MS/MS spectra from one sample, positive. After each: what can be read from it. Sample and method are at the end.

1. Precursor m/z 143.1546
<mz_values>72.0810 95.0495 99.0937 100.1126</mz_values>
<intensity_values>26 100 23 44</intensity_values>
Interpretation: C8H19N2+; most likely C8H18N2 as [M+H]+. No structure assigned. Some main peaks are unassigned, so the spectrum may be mixed. Observed at 10.2 min. Collision energy 30.

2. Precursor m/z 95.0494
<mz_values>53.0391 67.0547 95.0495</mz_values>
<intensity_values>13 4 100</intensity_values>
<label>"C4H5+ loss of C2H2O" "C5H7+ loss of CO" "precursor"</label>
Interpretation: C6H7O+; most likely C6H6O as [M+H]+. No structure assigned. Confidence 0.86. Observed at 10.2 min. Collision energy 30.
Structure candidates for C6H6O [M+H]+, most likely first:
- Phenol, Oc1ccccc1, p=41%
- bicyclo[2.2.0]hex-5-en-2-one, O=C1CC2C=CC12, p=4%
- not listed, p=55%

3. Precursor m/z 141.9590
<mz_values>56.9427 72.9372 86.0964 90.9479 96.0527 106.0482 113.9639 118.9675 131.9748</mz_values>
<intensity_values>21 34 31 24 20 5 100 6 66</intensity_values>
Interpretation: Likely inorganic or metal-containing ion. Confidence 0.80. Observed at 10.2 min. Collision energy 30.

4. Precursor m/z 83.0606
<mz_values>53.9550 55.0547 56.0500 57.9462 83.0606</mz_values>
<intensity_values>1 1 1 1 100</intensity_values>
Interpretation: C4H7N2+; most likely C4H6N2 as [M+H]+. No structure assigned. Observed at 10.3 min. Collision energy 30.

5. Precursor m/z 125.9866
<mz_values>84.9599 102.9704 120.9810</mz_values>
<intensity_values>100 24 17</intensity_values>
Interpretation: Reads as calcium adduct ion (CaC3H4NO2+). Confidence 0.65. Observed at 10.3 min. Collision energy 30.

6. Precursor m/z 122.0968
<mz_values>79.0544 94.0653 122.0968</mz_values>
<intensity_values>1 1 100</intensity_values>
<label>"C6H7+ loss of C2H5N" "C6H8N+ loss of C2H4" "precursor"</label>
Interpretation: C8H12N+; most likely C8H11N as [M+H]+. No structure assigned. This scan alone may not settle the call. Confidence 0.71. Observed at 10.3 min. Collision energy 30.
Structure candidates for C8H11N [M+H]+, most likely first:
- N-ethylaniline, CCNc1ccccc1, p=24%
- 2-Ethylaniline, CCc1ccccc1N, p=5%
- not listed, p=71%

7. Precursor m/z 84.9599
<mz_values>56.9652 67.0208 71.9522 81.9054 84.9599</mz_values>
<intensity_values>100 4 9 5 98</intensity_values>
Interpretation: Likely inorganic or metal-containing ion. This scan alone may not settle the call. Confidence 0.78. Observed at 10.3 min. Collision energy 30.

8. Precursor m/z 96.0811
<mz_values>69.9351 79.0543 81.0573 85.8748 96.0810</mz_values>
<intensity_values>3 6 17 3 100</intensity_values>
<label>"" "C6H7+ loss of NH3" "" "" "precursor"</label>
Interpretation: C6H10N+; most likely C6H9N as [M+H]+. No structure assigned. Confidence 0.77. Observed at 10.3 min. Collision energy 30.
Structure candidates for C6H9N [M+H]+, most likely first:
- 2,5-Dimethyl-1H-pyrrole, Cc1ccc(C)[nH]1, p=37%
- 2-methyl-4-methylidenecyclobuten-1-amine, C=C1CC(C)=C1N, p=4%
- not listed, p=59%

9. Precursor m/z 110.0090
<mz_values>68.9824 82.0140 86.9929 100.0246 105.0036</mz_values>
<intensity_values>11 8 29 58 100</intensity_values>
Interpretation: Reads as magnesium adduct ion (MgC3H4NO2+). Confidence 0.96. Observed at 10.3 min. Collision energy 30.

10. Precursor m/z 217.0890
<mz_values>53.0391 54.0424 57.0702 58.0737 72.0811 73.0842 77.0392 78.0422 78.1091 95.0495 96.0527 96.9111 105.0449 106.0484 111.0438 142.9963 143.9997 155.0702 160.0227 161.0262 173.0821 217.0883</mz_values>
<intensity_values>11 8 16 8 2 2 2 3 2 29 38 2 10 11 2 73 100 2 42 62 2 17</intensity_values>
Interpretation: Reads as magnesium adduct ion (MgC4H16N3O4Na+). Confidence 0.55. Observed at 10.3 min. Collision energy 30.

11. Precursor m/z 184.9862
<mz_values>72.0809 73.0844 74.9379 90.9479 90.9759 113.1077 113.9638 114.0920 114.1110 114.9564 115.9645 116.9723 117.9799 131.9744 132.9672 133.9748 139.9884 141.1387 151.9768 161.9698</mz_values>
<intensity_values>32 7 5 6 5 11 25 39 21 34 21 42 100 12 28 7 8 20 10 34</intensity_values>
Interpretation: Likely inorganic or metal-containing ion. Confidence 0.80. Observed at 10.3 min. Collision energy 30.

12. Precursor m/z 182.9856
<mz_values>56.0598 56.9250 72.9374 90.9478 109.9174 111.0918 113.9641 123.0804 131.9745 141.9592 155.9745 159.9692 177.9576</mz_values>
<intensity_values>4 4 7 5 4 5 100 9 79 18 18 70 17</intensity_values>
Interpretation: Likely inorganic or metal-containing ion. Confidence 0.80. Observed at 10.3 min. Collision energy 30.

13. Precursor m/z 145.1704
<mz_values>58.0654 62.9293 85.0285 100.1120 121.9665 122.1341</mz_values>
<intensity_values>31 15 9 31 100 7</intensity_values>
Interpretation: C8H21N2+; most likely C8H20N2 as [M+H]+. No structure assigned. Some main peaks are unassigned, so the spectrum may be mixed. The spectrum may be mixed. Observed at 10.3 min. Collision energy 30.

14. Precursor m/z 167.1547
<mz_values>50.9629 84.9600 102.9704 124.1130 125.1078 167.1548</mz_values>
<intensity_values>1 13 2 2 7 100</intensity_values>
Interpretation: Best ion formula, uncertain: C10H19N2+. Observed at 10.3 min. Collision energy 30.

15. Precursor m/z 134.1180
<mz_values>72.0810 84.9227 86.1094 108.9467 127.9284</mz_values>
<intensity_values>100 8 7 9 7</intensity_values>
<label>"C4H10N+ loss of C2H6O2" "" "" "" ""</label>
Interpretation: C6H16NO2+; most likely C6H15NO2 as [M+H]+. No structure assigned. Confidence 0.89. Observed at 10.3 min. Collision energy 30.

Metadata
Sample origin: Homo sapiens
MS platform: Thermo Q Exactive Plus Orbitrap
Study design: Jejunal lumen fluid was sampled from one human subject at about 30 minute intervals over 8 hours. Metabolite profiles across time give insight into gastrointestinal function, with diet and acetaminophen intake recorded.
This injection: material: jejunum lumen supernatant; time: time point 5; method: HILIC, positive mode; factor: Time point 5
Title: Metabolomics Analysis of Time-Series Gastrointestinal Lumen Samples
